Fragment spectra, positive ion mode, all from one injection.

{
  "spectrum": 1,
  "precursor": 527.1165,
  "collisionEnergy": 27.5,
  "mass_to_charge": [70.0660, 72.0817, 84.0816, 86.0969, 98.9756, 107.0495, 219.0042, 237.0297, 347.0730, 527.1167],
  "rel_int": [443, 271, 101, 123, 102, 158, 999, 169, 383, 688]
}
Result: Fragments with one fitting formula: 107.0495 C7H7O+, 86.0969 C5H12N+. No confident formula. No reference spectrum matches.

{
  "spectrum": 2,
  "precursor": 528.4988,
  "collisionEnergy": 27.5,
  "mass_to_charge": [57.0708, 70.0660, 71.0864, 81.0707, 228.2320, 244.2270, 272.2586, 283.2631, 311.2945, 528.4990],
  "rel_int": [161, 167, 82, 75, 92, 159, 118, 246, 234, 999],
  "annotation": ["C4H9+", "C4H8N+", "C5H11+", "C6H9+", "C14H30NO+", "C14H30NO2+", "C16H34NO2+", "C18H35O2+", "C20H39O2+", "precursor"]
}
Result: Best ion formula, uncertain: C32H66NO4+.

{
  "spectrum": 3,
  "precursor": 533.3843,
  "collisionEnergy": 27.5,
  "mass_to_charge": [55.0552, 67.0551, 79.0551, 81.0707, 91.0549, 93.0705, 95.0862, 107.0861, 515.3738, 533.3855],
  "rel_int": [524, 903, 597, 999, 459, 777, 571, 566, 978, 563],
  "annotation": ["C4H7+", "C5H7+", "C6H7+", "C6H9+", "C7H7+", "C7H9+", "C7H11+", "C8H11+", "C32H51O5+ (loss of H2O)", "precursor"]
}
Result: Ion C32H53O6+, likely [M+H]+ of C32H52O6; structure open.

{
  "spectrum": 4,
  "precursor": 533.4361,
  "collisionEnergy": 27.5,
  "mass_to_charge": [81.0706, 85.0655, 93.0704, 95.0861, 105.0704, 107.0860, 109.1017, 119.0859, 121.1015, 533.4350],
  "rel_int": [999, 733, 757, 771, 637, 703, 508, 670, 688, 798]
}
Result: Fragments with one fitting formula: 121.1015 C9H13+, 119.0859 C9H11+, 109.1017 C8H13+, 107.0860 C8H11+, 105.0704 C8H9+, 95.0861 C7H11+, 93.0704 C7H9+, 85.0655 C5H9O+. No confident formula. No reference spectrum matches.

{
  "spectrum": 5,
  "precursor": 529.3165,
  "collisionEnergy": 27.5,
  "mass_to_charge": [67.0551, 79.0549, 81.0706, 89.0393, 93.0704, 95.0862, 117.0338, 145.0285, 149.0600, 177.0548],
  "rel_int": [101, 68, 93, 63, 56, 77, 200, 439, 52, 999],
  "annotation": ["C5H7+", "C6H7+", "C6H9+", "C7H5+", "C7H9+", "C7H11+", "C8H5O+", "C9H5O2+", "C9H9O2+", "C10H9O3+"]
}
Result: Best ion formula, uncertain: C31H45O7+.

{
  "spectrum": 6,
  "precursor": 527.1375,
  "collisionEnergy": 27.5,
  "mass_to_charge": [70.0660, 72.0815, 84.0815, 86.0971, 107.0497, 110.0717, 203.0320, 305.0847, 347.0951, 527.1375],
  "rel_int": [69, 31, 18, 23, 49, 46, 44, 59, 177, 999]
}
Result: Neutral losses: C12H20O10 to 203.0320. Fragments with one fitting formula: 110.0717 C5H8N3+, 107.0497 C7H7O+, 86.0971 C5H12N+, 84.0815 C5H10N+. No confident formula. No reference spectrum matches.

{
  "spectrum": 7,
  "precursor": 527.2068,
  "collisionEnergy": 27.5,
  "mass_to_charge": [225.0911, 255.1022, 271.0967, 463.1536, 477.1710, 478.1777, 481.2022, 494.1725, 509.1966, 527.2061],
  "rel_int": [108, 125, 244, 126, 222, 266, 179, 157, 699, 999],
  "annotation": ["C15H13O2+", "C16H15O3+", "C16H15O4+", "", "C31H25O5+ (loss of CH6O2)", "C31H26O5+•", "C31H29O5+ (loss of CH2O2)", "C31H26O6+•", "C32H29O6+ (loss of H2O)", "precursor"]
}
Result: Best ion formula, uncertain: C32H31O7+.

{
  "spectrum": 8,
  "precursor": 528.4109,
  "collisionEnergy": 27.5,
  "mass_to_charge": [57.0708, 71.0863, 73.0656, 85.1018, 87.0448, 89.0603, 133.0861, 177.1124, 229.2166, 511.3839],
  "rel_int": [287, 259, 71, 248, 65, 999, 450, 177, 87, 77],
  "annotation": ["C4H9+", "C5H11+", "C4H9O+", "C6H13+", "C4H7O2+", "C4H9O2+", "C6H13O3+", "C8H17O4+", "C14H29O2+", "C26H55O9+ (loss of NH3)"]
}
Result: [M+NH4]+ of C26H54O9; probably CCCCCCCCCCOCCOCCOCCOCCOCCOCCOCCOCCO or a near isomer. Likely class: Organooxygen compounds.
Possible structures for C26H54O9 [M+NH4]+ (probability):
CCCCCCCCCCOCCOCCOCCOCCOCCOCCOCCOCCO: 0.71
none of these: 0.29

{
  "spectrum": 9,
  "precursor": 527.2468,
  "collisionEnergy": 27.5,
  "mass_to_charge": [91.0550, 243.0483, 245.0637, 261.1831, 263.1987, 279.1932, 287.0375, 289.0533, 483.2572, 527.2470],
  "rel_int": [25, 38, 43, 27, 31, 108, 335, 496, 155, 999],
  "annotation": ["C7H7+", "C8H12NaO7+", "C8H14NaO7+", "C15H26NaO2+", "C15H28NaO2+", "C15H28NaO3+", "C9H12NaO9+", "C9H14NaO9+", "C23H40NaO9+ (loss of CO2)", "precursor"]
}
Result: Ion C24H40NaO11+, likely [M+Na]+ of C24H40O11; structure open.

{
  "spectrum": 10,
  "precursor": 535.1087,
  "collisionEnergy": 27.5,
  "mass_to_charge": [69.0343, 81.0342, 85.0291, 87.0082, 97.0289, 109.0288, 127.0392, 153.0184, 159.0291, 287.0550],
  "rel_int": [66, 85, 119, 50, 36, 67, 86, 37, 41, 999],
  "annotation": ["C4H5O+", "C5H5O+", "C4H5O2+", "C3H3O3+", "", "C6H5O2+", "C6H7O3+", "", "C6H7O5+", "C15H11O6+"]
}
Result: [M+H]+ of C24H22O14; probably UNII-Y21Y84KXUM, O=C(O)CC(=O)OCC1OC(Oc2c(-c3ccc(O)cc3)oc3cc(O)cc(O)c3c2=O)C(O)C(O)C1O or a near isomer. Likely class: Flavonoids.
Possible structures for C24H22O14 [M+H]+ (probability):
UNII-Y21Y84KXUM, O=C(O)CC(=O)OCC1OC(Oc2c(-c3ccc(O)cc3)oc3cc(O)cc(O)c3c2=O)C(O)C(O)C1O: 0.75
none of these: 0.25

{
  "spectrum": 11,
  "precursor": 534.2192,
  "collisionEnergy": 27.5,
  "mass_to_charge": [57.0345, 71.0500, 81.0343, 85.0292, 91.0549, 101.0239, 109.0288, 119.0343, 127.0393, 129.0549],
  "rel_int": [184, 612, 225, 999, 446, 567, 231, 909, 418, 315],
  "annotation": ["C3H5O+", "C4H7O+", "C5H5O+", "C4H5O2+", "C7H7+", "C4H5O3+", "C6H5O2+", "C4H7O4+", "C6H7O3+", "C6H9O3+"]
}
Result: Best ion formula, uncertain: C23H36NO13+.

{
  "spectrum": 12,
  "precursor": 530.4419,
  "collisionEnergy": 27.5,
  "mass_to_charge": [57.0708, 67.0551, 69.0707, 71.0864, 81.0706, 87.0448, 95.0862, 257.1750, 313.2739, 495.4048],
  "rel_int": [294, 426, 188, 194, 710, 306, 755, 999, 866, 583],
  "annotation": ["C4H9+", "C5H7+", "C5H9+", "C5H11+", "C6H9+", "C4H7O2+", "C7H11+", "C14H25O4+", "C19H37O3+", "C30H55O5+ (loss of H2O + NH3)"]
}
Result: Best ion formula, uncertain: C30H60NO6+.

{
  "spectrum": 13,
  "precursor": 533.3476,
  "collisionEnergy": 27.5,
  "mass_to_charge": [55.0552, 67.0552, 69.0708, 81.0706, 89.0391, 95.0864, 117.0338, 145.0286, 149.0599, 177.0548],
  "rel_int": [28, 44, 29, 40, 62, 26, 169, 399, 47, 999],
  "annotation": ["", "C5H7+", "", "C6H9+", "C7H5+", "", "C8H5O+", "C9H5O2+", "C9H9O2+", "C10H9O3+"]
}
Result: [M+H]+ of C31H48O7; a weak lead is CCCCCCCCC=CCCCCCCCC(=O)OC(CO)COC(=O)C=Cc1ccc(O)c(OC)c1 or something close to it.
Possible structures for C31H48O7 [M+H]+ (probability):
CCCCCCCCC=CCCCCCCCC(=O)OC(CO)COC(=O)C=Cc1ccc(O)c(OC)c1: 0.13
CCCCCCCCC=CCCCCCCCC(=O)OCC(O)COC(=O)C=Cc1ccc(O)c(OC)c1: 0.12
none of these: 0.75

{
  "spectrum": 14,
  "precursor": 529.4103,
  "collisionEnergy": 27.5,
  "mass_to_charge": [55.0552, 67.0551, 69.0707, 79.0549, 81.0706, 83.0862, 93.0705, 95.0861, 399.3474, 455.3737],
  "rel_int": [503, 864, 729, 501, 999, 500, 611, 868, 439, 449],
  "annotation": ["C4H7+", "C5H7+", "C5H9+", "C6H7+", "C6H9+", "C6H11+", "C7H9+", "C7H11+", "C24H47O4+", "C27H51O5+ (loss of C3H6O2)"]
}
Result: Best ion formula, uncertain: C30H57O7+.

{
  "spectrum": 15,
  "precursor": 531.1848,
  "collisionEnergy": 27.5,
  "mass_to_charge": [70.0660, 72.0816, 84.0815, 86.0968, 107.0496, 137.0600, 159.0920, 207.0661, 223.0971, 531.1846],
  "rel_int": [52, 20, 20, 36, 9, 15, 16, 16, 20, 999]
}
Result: Fragments with one fitting formula: 159.0920 C10H11N2+, 107.0496 C7H7O+, 86.0968 C5H12N+. No confident formula. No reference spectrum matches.

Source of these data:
Species named by the depositors: Arundina graminifolia
MS platform: Q Exactive
Study: Reference metabolome of Arundina graminifolia, several tissues, redundant spectra removed
